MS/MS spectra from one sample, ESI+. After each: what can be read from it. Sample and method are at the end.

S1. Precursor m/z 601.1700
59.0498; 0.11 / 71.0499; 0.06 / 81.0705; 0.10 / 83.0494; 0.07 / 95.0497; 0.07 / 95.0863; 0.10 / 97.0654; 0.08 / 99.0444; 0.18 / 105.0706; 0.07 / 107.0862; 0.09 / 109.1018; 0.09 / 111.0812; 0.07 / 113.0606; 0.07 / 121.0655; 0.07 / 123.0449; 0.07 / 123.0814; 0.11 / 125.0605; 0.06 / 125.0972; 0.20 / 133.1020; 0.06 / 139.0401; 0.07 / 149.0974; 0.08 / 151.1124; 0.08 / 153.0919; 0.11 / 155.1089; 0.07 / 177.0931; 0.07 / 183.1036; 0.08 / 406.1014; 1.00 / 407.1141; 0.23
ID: Low-mass fragments fit 151.1124 C10H15O+, 133.1020 C10H13+, 125.0972 C8H13O+, 125.0605 C7H9O2+, 123.0814 C8H11O+, 123.0449 C7H7O2+, 121.0655 C8H9O+, 113.0606 C6H9O2+, 111.0812 C7H11O+, 109.1018 C8H13+, 107.0862 C8H11+, 105.0706 C8H9+, 97.0654 C6H9O+, 95.0863 C7H11+, 95.0497 C6H7O+, 81.0705 C6H9+, 71.0499 C4H7O+, 59.0498 C3H7O+. Formula: undetermined. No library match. RT 242 s.

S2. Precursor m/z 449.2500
67.0549; 0.05 [C5H7+] / 71.0498; 0.06 [C4H7O+] / 81.0702; 0.09 [C6H9+] / 93.0705; 0.06 [C7H9+] / 95.0863; 0.07 [C7H11+] / 97.1015; 0.07 [C7H13+] / 99.0448; 0.19 [C5H7O2+] / 107.0862; 0.08 [C8H11+] / 109.0655; 0.05 [C7H9O+] / 109.1021; 0.14 [C8H13+] / 123.0819; 0.13 / 125.0609; 0.06 [C7H9O2+] / 125.0976; 0.23 / 133.1025; 0.05 / 135.0816; 0.06 [C9H11O+] / 137.0600; 0.26 [C8H9O2+] / 137.0977; 0.05 / 149.0975; 0.07 / 165.0926; 0.17 / 191.1067; 0.07 [C12H15O2+] / 193.1203; 0.26 [C10H18NaO2+] / 227.1310; 0.15 / 245.1412; 0.06 / 249.1490; 0.13 [C15H21O3+] / 309.1701; 0.06 [C17H25O5+] / 349.2066; 0.06 / 351.2164; 0.07 / 449.2499; 1.00 [C23H38NaO7+ precursor]
ID: Ion C23H38NaO7+, likely [M+Na]+ of C23H38O7; structure open. This scan alone may not settle the call. (p = 0.70). RT 242 s.

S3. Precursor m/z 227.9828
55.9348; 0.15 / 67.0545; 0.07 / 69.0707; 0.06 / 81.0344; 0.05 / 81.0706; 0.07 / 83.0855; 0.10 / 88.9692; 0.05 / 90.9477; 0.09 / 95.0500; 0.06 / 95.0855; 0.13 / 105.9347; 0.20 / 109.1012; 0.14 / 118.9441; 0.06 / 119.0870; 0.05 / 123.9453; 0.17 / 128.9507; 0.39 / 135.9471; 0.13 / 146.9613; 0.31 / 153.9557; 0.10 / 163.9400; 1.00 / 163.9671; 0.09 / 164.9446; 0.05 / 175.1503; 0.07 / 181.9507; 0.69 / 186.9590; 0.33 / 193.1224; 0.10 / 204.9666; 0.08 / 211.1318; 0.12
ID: Likely inorganic or metal-containing ion. (p = 0.80). RT 243 s.

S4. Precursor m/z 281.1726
55.0549; 0.06 [C4H7+] / 57.0705; 0.07 [C4H9+] / 67.0549; 0.06 [C5H7+] / 71.0863; 0.16 [C5H11+] / 81.0706; 0.20 [C6H9+] / 83.0860; 0.08 [C6H11+] / 93.0705; 0.19 [C7H9+] / 95.0497; 0.05 [C6H7O+] / 95.0864; 0.17 [C7H11+] / 99.0446; 0.07 [C5H7O2+] / 99.0810; 0.09 [C6H11O+] / 107.0504; 0.17 [C7H7O+] / 107.0863; 0.16 [C8H11+] / 109.1019; 0.08 [C8H13+] / 121.1021; 0.09 [C9H13+] / 125.0972; 0.09 [C8H13O+] / 133.0658; 0.09 [C9H9O+] / 137.0973; 0.07 / 139.0767; 0.06 / 163.1490; 0.05 [C12H19+] / 165.0911; 0.07 / 197.0624; 0.16 / 211.0753; 0.59 / 212.0800; 0.10 / 225.0928; 0.08 / 247.1722; 0.06 / 263.1684; 0.06 / 281.1741; 1.00 [C14H26NaO4+ precursor]
ID: Ion C14H26NaO4+, likely [M+Na]+ of C14H26O4; structure open. This scan alone may not settle the call. (p = 0.70). RT 245 s.
Candidates for C14H26O4 [M+Na]+, with the chance of each: Tetradecanedioic acid, O=C(O)CCCCCCCCCCCCC(=O)O (0.14) | not listed (0.86)

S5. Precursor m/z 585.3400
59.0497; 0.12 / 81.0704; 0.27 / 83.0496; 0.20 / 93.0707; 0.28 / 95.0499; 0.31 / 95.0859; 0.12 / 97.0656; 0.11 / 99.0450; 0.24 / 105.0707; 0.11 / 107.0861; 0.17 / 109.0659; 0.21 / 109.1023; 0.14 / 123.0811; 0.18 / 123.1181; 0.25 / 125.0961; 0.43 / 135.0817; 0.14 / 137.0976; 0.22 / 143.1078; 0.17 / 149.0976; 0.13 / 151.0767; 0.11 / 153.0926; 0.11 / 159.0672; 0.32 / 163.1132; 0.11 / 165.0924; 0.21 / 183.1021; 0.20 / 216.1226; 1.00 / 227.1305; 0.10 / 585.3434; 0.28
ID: Low-mass fragments fit 143.1078 C8H15O2+, 123.0811 C8H11O+, 109.1023 C8H13+, 109.0659 C7H9O+, 107.0861 C8H11+, 105.0707 C8H9+, 99.0450 C5H7O2+, 97.0656 C6H9O+, 95.0859 C7H11+, 95.0499 C6H7O+, 93.0707 C7H9+, 81.0704 C6H9+, 59.0497 C3H7O+. Formula: undetermined. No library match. RT 245 s.

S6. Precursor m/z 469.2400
81.0705; 0.19 [C6H9+] / 93.0707; 0.07 [C7H9+] / 95.0496; 0.07 [C6H7O+] / 95.0863; 0.17 [C7H11+] / 97.0653; 0.13 [C6H9O+] / 97.1016; 0.13 [C7H13+] / 99.0450; 0.23 [C5H7O2+] / 107.0866; 0.22 [C8H11+] / 109.0657; 0.15 [C7H9O+] / 109.1023; 0.08 [C8H13+] / 111.0815; 0.17 [C7H11O+] / 119.0865; 0.08 [C9H11+] / 123.0815; 0.19 [C8H11O+] / 125.0962; 0.25 [C8H13O+] / 133.1026; 0.16 / 135.0816; 0.08 [C9H11O+] / 139.1128; 0.08 [C9H15O+] / 149.0968; 0.09 [C10H13O+] / 151.0768; 0.15 / 153.0929; 0.07 / 163.1134; 0.08 / 183.1037; 0.08 / 189.1137; 0.07 / 209.1192; 0.09 / 225.1123; 0.14 [C12H17O4+] / 227.1297; 0.09 / 447.3523; 0.09 / 469.2388; 1.00 [C22H38NaO9+ precursor]
ID: Tentative composition C22H38NaO9+. (p = 0.65). RT 246 s.

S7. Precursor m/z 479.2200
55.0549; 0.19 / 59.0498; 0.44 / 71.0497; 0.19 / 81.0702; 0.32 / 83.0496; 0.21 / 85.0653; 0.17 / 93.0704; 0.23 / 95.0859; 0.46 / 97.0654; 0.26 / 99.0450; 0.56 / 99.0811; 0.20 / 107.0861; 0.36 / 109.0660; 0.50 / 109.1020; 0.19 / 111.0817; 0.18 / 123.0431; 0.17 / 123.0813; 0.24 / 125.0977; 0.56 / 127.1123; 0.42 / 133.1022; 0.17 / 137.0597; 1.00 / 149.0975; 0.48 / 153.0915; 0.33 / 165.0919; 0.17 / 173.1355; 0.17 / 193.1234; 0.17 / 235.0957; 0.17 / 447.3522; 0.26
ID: Low-mass fragments fit 133.1022 C10H13+, 127.1123 C8H15O+, 123.0813 C8H11O+, 109.1020 C8H13+, 109.0660 C7H9O+, 107.0861 C8H11+, 99.0811 C6H11O+, 99.0450 C5H7O2+, 97.0654 C6H9O+, 95.0859 C7H11+, 93.0704 C7H9+, 81.0702 C6H9+, 59.0498 C3H7O+, 55.0549 C4H7+. Formula: undetermined. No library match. RT 246 s.

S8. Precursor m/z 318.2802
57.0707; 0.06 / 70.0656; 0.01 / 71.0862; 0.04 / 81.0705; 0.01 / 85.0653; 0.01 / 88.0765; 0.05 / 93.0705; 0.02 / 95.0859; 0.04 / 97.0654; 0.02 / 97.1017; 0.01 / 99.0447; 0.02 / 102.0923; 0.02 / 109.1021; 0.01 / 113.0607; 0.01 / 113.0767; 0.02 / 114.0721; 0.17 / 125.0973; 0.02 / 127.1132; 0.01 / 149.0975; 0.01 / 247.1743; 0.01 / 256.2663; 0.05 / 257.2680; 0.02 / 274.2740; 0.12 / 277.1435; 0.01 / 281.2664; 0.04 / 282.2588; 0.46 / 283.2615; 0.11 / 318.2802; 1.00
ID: Losses from the precursor: 2 H2O to 282.2588. Low-mass fragments fit 95.0859 C7H11+, 88.0765 C4H10NO+, 71.0862 C5H11+, 57.0707 C4H9+. Formula: undetermined. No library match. RT 247 s.

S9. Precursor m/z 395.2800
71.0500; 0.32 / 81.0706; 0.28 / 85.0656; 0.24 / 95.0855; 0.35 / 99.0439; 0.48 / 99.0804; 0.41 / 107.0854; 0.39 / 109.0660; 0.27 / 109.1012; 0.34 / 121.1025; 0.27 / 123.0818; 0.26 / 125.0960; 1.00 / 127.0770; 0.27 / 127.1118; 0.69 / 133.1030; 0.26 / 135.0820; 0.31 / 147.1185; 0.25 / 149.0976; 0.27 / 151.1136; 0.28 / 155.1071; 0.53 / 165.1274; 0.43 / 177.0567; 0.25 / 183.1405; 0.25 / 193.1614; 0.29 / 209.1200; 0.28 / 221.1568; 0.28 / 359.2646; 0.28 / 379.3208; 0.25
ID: Low-mass fragments fit 109.1012 C8H13+, 109.0660 C7H9O+, 107.0854 C8H11+, 95.0855 C7H11+, 85.0656 C5H9O+, 81.0706 C6H9+, 71.0500 C4H7O+. Formula: undetermined. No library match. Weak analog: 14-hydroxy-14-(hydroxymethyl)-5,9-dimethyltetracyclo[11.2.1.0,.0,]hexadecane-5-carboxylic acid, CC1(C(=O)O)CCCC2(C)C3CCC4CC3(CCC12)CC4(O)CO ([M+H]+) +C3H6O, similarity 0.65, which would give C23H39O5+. RT 247 s.

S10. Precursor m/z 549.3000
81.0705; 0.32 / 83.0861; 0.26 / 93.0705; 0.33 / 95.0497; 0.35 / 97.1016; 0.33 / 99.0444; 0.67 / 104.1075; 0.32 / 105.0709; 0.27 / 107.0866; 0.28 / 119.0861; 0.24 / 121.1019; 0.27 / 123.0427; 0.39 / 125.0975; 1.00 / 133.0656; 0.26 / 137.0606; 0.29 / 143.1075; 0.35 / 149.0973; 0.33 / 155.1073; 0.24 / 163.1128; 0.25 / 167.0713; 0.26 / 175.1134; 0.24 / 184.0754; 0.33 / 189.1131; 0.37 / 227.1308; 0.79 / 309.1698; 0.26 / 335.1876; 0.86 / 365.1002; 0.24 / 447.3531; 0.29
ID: Low-mass fragments fit 163.1128 C11H15O+, 155.1073 C9H15O2+, 143.1075 C8H15O2+, 121.1019 C9H13+, 119.0861 C9H11+, 107.0866 C8H11+, 105.0709 C8H9+, 104.1075 C5H14NO+, 97.1016 C7H13+, 93.0705 C7H9+, 83.0861 C6H11+, 81.0705 C6H9+. Formula: undetermined. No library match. RT 247 s.

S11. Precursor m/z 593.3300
59.0496; 0.08 [C3H7O+] / 79.0549; 0.07 [C6H7+] / 81.0703; 0.08 [C6H9+] / 93.0705; 0.08 [C7H9+] / 95.0497; 0.07 [C6H7O+] / 95.0862; 0.14 [C7H11+] / 97.0655; 0.08 [C6H9O+] / 97.1018; 0.14 [C7H13+] / 99.0447; 0.11 [C5H7O2+] / 107.0498; 0.08 [C7H7O+] / 107.0864; 0.11 [C8H11+] / 109.0654; 0.10 [C7H9O+] / 123.0437; 0.10 [C7H7O2+] / 125.0977; 0.29 / 153.0919; 0.09 [C9H13O2+] / 157.0878; 0.08 / 167.0714; 0.08 [C9H11O3+] / 177.0916; 0.10 [C11H13O2+] / 189.1140; 0.13 [C10H13N4+] / 227.1297; 0.07 [C13H15N4+] / 245.1409; 0.07 / 265.1422; 0.09 [C15H21O4+] / 267.1588; 0.10 / 335.1867; 0.09 / 375.2188; 0.07 / 379.2159; 0.35 / 435.2461; 0.08 / 593.3300; 1.00 [C33H45N4O6+ precursor]
ID: Ion C33H45N4O6+, likely [M+H]+ of C33H44N4O6; structure open. This scan alone may not settle the call. (p = 0.76). RT 248 s.
Candidates for C33H44N4O6 [M+H]+, with the chance of each: Urobilinogen, CCC1=C(C)C(Cc2[nH]c(Cc3[nH]c(CC4NC(=O)C(C)=C4CC)c(C)c3CCC(=O)O)c(CCC(=O)O)c2C)NC1=O (0.34) | not listed (0.66)

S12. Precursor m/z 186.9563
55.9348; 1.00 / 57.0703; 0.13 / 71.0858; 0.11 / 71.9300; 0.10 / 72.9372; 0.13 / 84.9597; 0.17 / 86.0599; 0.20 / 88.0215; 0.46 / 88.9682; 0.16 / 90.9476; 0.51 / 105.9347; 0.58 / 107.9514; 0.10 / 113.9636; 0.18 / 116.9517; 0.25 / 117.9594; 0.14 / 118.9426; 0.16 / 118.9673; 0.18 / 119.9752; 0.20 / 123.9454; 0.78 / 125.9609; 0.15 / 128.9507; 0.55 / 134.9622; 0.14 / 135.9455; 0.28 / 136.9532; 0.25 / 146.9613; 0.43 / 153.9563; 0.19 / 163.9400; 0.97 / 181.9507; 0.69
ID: Likely inorganic or metal-containing ion. (p = 0.80). RT 248 s.

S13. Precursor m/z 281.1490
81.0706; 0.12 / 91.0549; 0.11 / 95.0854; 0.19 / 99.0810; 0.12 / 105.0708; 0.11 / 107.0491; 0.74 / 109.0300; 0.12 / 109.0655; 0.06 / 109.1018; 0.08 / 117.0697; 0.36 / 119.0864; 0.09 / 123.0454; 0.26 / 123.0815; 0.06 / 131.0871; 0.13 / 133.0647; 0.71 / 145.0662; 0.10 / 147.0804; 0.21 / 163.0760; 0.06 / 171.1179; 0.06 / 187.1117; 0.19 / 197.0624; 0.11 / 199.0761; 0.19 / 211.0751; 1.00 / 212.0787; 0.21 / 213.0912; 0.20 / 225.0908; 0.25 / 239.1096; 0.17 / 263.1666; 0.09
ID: Low-mass fragments fit 123.0815 C8H11O+, 119.0864 C9H11+, 117.0697 C9H9+, 109.1018 C8H13+, 109.0655 C7H9O+, 105.0708 C8H9+, 99.0810 C6H11O+, 95.0854 C7H11+, 91.0549 C7H7+, 81.0706 C6H9+. Formula candidates: C14H21N2O4+ (score 0.10, explains 65%). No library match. RT 248 s.

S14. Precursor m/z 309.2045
67.0550; 0.30 [C5H7+] / 71.0863; 0.25 [C5H11+] / 81.0698; 0.53 [C6H9+] / 93.0707; 0.41 [C7H9+] / 95.0856; 0.49 [C7H11+] / 99.0450; 0.30 [C5H7O2+] / 99.0812; 0.33 [C6H11O+] / 107.0854; 0.38 [C8H11+] / 109.0660; 0.30 [C7H9O+] / 109.1023; 0.31 [C8H13+] / 119.0869; 0.43 / 123.0807; 0.40 [C8H11O+] / 125.0975; 0.38 / 131.0872; 0.26 / 133.1029; 0.25 / 135.0819; 0.29 / 137.0980; 0.28 / 145.1029; 0.27 / 156.0136; 0.27 / 163.1132; 0.33 / 193.1227; 0.40 [C12H17O2+] / 202.1106; 0.31 / 273.1884; 0.31 / 275.2040; 0.33 / 286.9201; 0.40 / 291.1945; 0.79 [C18H27O3+] / 293.2161; 0.32 / 309.2081; 1.00 [C18H29O4+ precursor]
ID: Tentative composition C18H29O4+. (p = 0.86). RT 249 s.

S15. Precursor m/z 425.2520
71.0498; 0.06 [C4H7O+] / 81.0705; 0.10 [C6H9+] / 93.0704; 0.06 [C7H9+] / 95.0498; 0.11 [C6H7O+] / 95.0861; 0.15 [C7H11+] / 97.0654; 0.05 [C6H9O+] / 99.0450; 0.13 [C5H7O2+] / 107.0864; 0.14 [C8H11+] / 109.0658; 0.10 [C7H9O+] / 109.1018; 0.05 [C8H13+] / 111.0813; 0.06 [C7H11O+] / 121.1021; 0.06 [C9H13+] / 123.0818; 0.12 / 125.0975; 0.14 / 127.0762; 0.05 [C7H11O2+] / 127.1129; 0.10 [C8H15O+] / 135.0813; 0.05 [C9H11O+] / 141.0920; 0.04 [C8H13O2+] / 143.1078; 0.05 [C8H15O2+] / 149.0974; 0.10 / 153.0922; 0.06 [C9H13O2+] / 155.1079; 0.05 / 163.1138; 0.06 / 165.0923; 0.06 / 177.0560; 0.10 / 181.1243; 0.05 / 219.1413; 0.05 / 425.2527; 1.00 [C23H37O7+ precursor]
ID: Tentative composition C23H37O7+. This scan alone may not settle the call. (p = 0.81). RT 250 s.

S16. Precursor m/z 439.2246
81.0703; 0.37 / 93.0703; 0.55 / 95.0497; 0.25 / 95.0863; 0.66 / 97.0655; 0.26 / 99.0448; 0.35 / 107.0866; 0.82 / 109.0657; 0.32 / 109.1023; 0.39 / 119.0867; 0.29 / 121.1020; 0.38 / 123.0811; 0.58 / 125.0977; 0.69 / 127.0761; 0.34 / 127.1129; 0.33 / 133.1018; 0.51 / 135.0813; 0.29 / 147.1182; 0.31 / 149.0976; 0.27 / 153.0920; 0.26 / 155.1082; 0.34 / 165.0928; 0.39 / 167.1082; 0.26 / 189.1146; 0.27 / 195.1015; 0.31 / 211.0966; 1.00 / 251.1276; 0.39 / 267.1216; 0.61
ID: Low-mass fragments fit 135.0813 C9H11O+, 133.1018 C10H13+, 127.1129 C8H15O+, 127.0761 C7H11O2+, 123.0811 C8H11O+, 121.1020 C9H13+, 119.0867 C9H11+, 109.1023 C8H13+, 109.0657 C7H9O+, 107.0866 C8H11+, 99.0448 C5H7O2+, 97.0655 C6H9O+, 95.0863 C7H11+, 93.0703 C7H9+, 81.0703 C6H9+. Formula: undetermined. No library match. RT 250 s.

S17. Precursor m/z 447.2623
69.0344; 0.05 [C4H5O+] / 69.0704; 0.05 [C5H9+] / 81.0707; 0.14 [C6H9+] / 93.0703; 0.07 [C7H9+] / 95.0863; 0.11 [C7H11+] / 97.0653; 0.08 [C6H9O+] / 97.1012; 0.21 [C7H13+] / 99.0446; 0.05 [C5H7O2+] / 107.0857; 0.17 [C8H11+] / 109.1023; 0.05 [C8H13+] / 111.0811; 0.05 [C7H11O+] / 121.1013; 0.15 [C9H13+] / 123.0818; 0.09 / 125.0960; 0.20 [C8H13O+] / 131.0865; 0.05 [C10H11+] / 133.0648; 1.00 [C9H9O+] / 134.0698; 0.13 / 139.1118; 0.23 [C9H15O+] / 149.0600; 0.18 [C9H9O2+] / 149.0975; 0.08 / 189.1147; 0.20 / 203.1279; 0.18 [C10H19O4+] / 227.1274; 0.27 [C12H19O4+] / 241.1424; 0.26 [C13H21O4+] / 245.1414; 0.09 / 259.1574; 0.09 / 411.2463; 0.10 / 429.2506; 0.18 [C22H37O8+]
ID: Tentative composition C22H39O9+. RT 251 s.

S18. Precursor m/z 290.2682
55.0549; 0.01 / 56.0499; 0.05 [C3H6N+] / 57.0703; 0.05 [C4H9+] / 58.0659; 0.04 [C3H8N+] / 60.0451; 0.01 / 67.0548; 0.01 / 71.0863; 0.03 [C5H11+] / 74.0602; 0.06 [C3H8NO+] / 81.0704; 0.01 / 86.0605; 0.01 / 88.0757; 0.06 [C4H10NO+] / 93.0705; 0.01 / 95.0861; 0.02 [C7H11+] / 107.0861; 0.01 / 109.0657; 0.01 / 109.1021; 0.01 / 118.0875; 0.03 / 119.0865; 0.02 [C9H11+] / 122.0811; 0.08 [C4H12NO3+] / 125.0968; 0.01 / 139.0405; 0.01 / 149.0972; 0.01 / 242.2254; 0.02 / 242.2474; 0.36 [C15H32NO+] / 243.2504; 0.06 / 272.2589; 0.02 [C16H34NO2+] / 273.1859; 0.01 / 290.2681; 1.00 [C16H36NO3+ precursor]
ID: Ion C16H36NO3+, likely [M+H]+ of C16H35NO3; structure open. (p = 0.88). RT 251 s.
Candidates for C16H35NO3 [M+H]+, with the chance of each: N,N-bis(2-hydroxyethyl)dodecan-1-amine oxide, CCCCCCCCCCCC[N+]([O-])(CCO)CCO (0.49) | not listed (0.51)

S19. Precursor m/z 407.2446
81.0704; 0.05 [C6H9+] / 85.0652; 0.05 [C5H9O+] / 93.0701; 0.05 [C7H9+] / 95.0498; 0.05 [C6H7O+] / 95.0859; 0.09 [C7H11+] / 97.0653; 0.05 [C6H9O+] / 99.0449; 0.11 [C5H7O2+] / 99.0807; 0.04 [C6H11O+] / 107.0861; 0.08 [C8H11+] / 109.0655; 0.06 [C7H9O+] / 109.1017; 0.04 [C8H13+] / 119.0867; 0.04 [C9H11+] / 121.1022; 0.05 [C9H13+] / 123.0819; 0.10 / 125.0611; 0.11 / 125.0974; 0.12 / 127.1127; 0.06 [C8H15O+] / 135.0820; 0.11 / 137.0978; 0.04 / 145.1022; 0.04 [C11H13+] / 155.1081; 0.04 / 163.1133; 0.04 / 165.0923; 0.04 / 167.1082; 0.03 / 173.1334; 0.04 [C13H17+] / 257.0441; 0.24 / 277.1452; 0.04 [C16H21O4+] / 407.2422; 1.00 [C23H35O6+ precursor]
ID: Tentative composition C23H35O6+. This ion alone may not settle the call. (p = 0.62). RT 251 s.

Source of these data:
Organism or sample type: Homo sapiens
Mass spectrometer: Q Exactive
Preparation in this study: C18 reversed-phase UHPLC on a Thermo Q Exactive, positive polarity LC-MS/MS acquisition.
Method: C18 RP-UHPLC, positive mode, Q Exactive
Material: feces
Data set: ONR HumanStudy
Keywords: Sleep
Repository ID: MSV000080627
